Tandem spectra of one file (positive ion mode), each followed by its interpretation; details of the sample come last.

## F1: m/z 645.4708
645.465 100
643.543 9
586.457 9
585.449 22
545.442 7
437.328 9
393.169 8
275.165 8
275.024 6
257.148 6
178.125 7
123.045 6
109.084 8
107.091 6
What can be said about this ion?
Mass differences fit C2H4O2 to 585.449. Low-mass fragments fit 123.045 C7H7O2+. RT 10.1 min.

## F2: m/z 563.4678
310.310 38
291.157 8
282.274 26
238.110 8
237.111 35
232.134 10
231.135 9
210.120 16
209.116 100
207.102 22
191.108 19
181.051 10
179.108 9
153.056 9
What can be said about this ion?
Ion C35H63O5+, likely [M+H]+ of C35H62O5; structure open. This scan alone may not settle the call. Estimated probability 0.88. RT 10.1 min.
Peak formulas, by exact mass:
153.056 C8H9O3+
179.108 C11H15O2+
181.051 C9H9O4+
191.108 C12H15O2+
207.102 C12H15O3+
209.116 C12H17O3+
237.111 C13H17O4+

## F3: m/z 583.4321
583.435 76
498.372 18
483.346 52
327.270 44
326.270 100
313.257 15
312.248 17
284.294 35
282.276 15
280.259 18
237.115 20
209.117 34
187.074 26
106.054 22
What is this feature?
Ion formula probably C35H60NaO5+. Another ion of the same compound would help confirm this. RT 10.1 min.

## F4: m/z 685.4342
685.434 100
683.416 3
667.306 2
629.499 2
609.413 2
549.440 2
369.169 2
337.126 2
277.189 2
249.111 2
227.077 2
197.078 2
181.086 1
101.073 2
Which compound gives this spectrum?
Composition C42H63NaO4P+; not identified further. Another ion of the same compound would help confirm this. RT 10.2 min.

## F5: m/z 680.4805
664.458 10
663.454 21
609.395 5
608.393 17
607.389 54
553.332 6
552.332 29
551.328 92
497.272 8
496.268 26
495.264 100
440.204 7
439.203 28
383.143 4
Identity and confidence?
Likely Tris(2,4-di-tert-butylphenyl)phosphate, CC(C)(C)c1ccc(OP(=O)(Oc2ccc(C(C)(C)C)cc2C(C)(C)C)Oc2ccc(C(C)(C)C)cc2C(C)(C)C)c(C(C)(C)C)c1 (C42H63O4P, [M+NH4]+). Estimated probability 0.80. RT 10.3 min.
Peak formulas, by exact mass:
439.203 C26H32O4P+
495.264 C30H40O4P+ loss of C12H27N
551.328 C34H48O4P+ loss of C8H19N
607.389 C38H56O4P+ loss of C4H11N
663.454 C42H64O4P+ loss of NH3
Chance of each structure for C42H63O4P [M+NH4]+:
Tris(2,4-di-tert-butylphenyl)phosphate, CC(C)(C)c1ccc(OP(=O)(Oc2ccc(C(C)(C)C)cc2C(C)(C)C)Oc2ccc(C(C)(C)C)cc2C(C)(C)C)c(C(C)(C)C)c1 (0.80)
other (0.20)

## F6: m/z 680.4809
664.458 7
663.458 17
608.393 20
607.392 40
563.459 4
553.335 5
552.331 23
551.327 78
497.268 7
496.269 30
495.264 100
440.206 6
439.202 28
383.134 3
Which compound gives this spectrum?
Likely Tris(2,4-di-tert-butylphenyl)phosphate, CC(C)(C)c1ccc(OP(=O)(Oc2ccc(C(C)(C)C)cc2C(C)(C)C)Oc2ccc(C(C)(C)C)cc2C(C)(C)C)c(C(C)(C)C)c1 (C42H63O4P, [M+NH4]+). Likely class: Organic phosphoric acids and derivatives. Estimated probability 0.80. RT 10.3 min.
Peak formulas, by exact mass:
439.202 C26H32O4P+
495.264 C30H40O4P+ loss of C12H27N
551.327 C34H48O4P+ loss of C8H19N
607.392 C38H56O4P+ loss of C4H11N
608.393 C37H55NO4P+ loss of C5H12
663.458 C42H64O4P+ loss of NH3
Chance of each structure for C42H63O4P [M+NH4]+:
Tris(2,4-di-tert-butylphenyl)phosphate, CC(C)(C)c1ccc(OP(=O)(Oc2ccc(C(C)(C)C)cc2C(C)(C)C)Oc2ccc(C(C)(C)C)cc2C(C)(C)C)c(C(C)(C)C)c1 (0.80)
other (0.20)

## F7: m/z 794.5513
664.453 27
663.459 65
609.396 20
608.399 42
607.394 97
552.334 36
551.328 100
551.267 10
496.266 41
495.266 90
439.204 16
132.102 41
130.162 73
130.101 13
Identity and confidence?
Unknown. RT 10.3 min.

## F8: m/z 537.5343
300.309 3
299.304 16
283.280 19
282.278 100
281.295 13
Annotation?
[M+H]+ of C34H68N2O2; a weak lead is N-[2-(hexadecanoylamino)ethyl]hexadecanamide, CCCCCCCCCCCCCCCC(=O)NCCNC(=O)CCCCCCCCCCCCCCC or something close to it. Likely class: Fatty Acyls. Estimated probability 0.68. RT 10.4 min.
Peak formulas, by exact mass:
281.295 C18H37N2+
282.278 C18H36NO+
299.304 C18H39N2O+
Chance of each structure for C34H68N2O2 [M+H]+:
N-[2-(hexadecanoylamino)ethyl]hexadecanamide, CCCCCCCCCCCCCCCC(=O)NCCNC(=O)CCCCCCCCCCCCCCC (0.68)
other (0.32)

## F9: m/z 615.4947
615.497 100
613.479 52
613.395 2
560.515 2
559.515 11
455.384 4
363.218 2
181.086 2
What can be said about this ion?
Formula candidates: C34H67N2O7+ (score 0.08, explains 60%). RT 10.5 min.

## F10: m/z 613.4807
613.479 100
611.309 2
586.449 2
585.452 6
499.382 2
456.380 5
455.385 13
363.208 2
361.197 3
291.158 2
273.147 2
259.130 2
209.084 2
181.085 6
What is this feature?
Mass differences fit C2H4 to 585.452. RT 10.6 min.

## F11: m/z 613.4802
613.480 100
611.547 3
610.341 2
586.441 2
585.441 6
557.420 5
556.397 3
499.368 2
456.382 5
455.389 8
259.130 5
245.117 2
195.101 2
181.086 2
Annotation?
Mass differences fit C4H8 to 557.420. RT 10.6 min.

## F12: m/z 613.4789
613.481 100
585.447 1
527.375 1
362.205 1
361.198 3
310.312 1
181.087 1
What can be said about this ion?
Mass differences fit C2H4 to 585.447. Formula candidates: C34H65N2O7+ (score 0.17, explains 100%). RT 10.8 min.

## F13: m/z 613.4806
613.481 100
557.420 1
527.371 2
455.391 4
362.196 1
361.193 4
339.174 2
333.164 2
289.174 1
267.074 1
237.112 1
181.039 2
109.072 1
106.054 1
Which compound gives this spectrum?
Mass differences fit C4H8 to 557.420. RT 10.8 min.

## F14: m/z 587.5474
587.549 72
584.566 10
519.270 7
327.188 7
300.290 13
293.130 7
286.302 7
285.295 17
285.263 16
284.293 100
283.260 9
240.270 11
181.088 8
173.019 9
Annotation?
Ion formula probably C36H72N2NaO2+. Another ion of the same compound would help confirm this. Estimated probability 0.72. RT 11.3 min.
Peak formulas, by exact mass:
240.270 C16H34N+
284.293 C18H38NO+
300.290 C18H38NO2+
587.549 C36H72N2NaO2+ (precursor)

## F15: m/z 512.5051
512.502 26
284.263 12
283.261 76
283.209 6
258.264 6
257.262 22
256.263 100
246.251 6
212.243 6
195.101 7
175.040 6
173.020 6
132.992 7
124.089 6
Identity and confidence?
Ion formula probably C32H66NO3+. This scan alone may not settle the call. RT 11.4 min.

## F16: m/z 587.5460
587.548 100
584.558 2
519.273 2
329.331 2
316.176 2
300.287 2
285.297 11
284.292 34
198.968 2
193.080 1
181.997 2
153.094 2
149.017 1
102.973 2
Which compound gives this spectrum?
Ion formula probably C36H72N2NaO2+. Another ion of the same compound would help confirm this. RT 11.4 min.

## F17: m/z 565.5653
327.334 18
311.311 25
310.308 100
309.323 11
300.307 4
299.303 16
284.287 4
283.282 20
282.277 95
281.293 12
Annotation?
Composition C36H73N2O2+; not identified further. This scan alone may not settle the call. RT 11.5 min.

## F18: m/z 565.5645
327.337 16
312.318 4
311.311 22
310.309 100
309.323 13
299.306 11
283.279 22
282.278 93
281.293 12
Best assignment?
Likely N-[2-(hexadecanoylamino)ethyl]octadecanamide, CCCCCCCCCCCCCCCCCC(=O)NCCNC(=O)CCCCCCCCCCCCCCC or a close isomer (C36H72N2O2, [M+H]+). Likely class: Fatty Acyls. Estimated probability 0.73. RT 11.5 min.
Peak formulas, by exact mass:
282.278 C18H36NO+
299.306 C18H39N2O+
310.309 C20H40NO+
327.337 C20H43N2O+
Chance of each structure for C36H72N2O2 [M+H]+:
N-[2-(hexadecanoylamino)ethyl]octadecanamide, CCCCCCCCCCCCCCCCCC(=O)NCCNC(=O)CCCCCCCCCCCCCCC (0.73)
other (0.27)

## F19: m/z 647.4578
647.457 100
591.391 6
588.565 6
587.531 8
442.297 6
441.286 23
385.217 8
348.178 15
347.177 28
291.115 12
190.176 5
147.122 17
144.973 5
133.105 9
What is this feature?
Composition C42H64O3P+; not identified further. This scan alone may not settle the call. RT 11.5 min.

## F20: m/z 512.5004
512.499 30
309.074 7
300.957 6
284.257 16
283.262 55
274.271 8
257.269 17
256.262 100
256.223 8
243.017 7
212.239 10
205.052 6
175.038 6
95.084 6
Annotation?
Ion formula probably C32H66NO3+. This scan alone may not settle the call. RT 11.6 min.

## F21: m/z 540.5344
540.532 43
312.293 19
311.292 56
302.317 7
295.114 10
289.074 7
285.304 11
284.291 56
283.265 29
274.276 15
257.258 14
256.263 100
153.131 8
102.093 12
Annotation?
Ion formula probably C34H70NO3+. Estimated probability 0.83. RT 11.9 min.
Peak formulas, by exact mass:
256.263 C16H34NO+
274.276 C16H36NO2+
283.265 C18H35O2+
540.532 C34H70NO3+ (precursor)

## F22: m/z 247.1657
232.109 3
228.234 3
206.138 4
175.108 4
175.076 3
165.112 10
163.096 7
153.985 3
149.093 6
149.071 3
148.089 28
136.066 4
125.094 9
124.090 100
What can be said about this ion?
Composition C12H19N6+; not identified further. This scan alone may not settle the call. Some main peaks are unassigned, so the spectrum may be mixed. RT 12.2 min.

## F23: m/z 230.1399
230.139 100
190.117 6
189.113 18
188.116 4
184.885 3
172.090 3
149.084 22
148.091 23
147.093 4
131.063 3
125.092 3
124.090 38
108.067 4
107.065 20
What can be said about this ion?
Composition C12H16N5+; not identified further. This scan alone may not settle the call. RT 12.3 min.

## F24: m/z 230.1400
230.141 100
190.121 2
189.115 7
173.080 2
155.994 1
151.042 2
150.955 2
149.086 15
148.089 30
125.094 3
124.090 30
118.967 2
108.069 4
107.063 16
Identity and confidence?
Composition C12H16N5+; not identified further. This scan alone may not settle the call. RT 12.3 min.

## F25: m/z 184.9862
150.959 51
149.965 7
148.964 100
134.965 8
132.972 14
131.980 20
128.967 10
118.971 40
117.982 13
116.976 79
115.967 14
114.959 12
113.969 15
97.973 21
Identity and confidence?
Reads as inorganic or metal-containing ion. Estimated probability 0.80. RT 12.4 min.

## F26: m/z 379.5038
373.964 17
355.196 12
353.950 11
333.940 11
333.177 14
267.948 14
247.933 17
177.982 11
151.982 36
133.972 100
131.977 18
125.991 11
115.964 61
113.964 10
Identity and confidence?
Reads as inorganic or metal-containing ion. Estimated probability 0.80. RT 12.7 min.

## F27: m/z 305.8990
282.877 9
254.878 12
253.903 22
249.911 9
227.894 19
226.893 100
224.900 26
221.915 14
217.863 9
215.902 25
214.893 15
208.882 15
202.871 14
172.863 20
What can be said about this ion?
Reads as inorganic or metal-containing ion. This scan alone may not settle the call. Estimated probability 0.78. RT 12.7 min.

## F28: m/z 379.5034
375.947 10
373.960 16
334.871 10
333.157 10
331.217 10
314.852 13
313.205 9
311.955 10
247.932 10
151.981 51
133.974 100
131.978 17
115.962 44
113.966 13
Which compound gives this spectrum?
Reads as inorganic or metal-containing ion. This scan alone may not settle the call. Estimated probability 0.78. RT 12.7 min.

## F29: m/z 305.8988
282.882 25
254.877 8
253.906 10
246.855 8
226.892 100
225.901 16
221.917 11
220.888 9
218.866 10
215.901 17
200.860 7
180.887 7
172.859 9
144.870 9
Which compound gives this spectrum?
Reads as inorganic or metal-containing ion. This scan alone may not settle the call. Estimated probability 0.78. RT 12.7 min.

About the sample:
Source: Bacillus subtilis
Instrument: maXis
Study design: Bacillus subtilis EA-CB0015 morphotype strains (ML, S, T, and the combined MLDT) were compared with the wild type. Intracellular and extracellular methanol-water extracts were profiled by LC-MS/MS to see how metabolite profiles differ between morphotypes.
This injection: strain: EA-CB0015; genotype: morphotype ML
Project: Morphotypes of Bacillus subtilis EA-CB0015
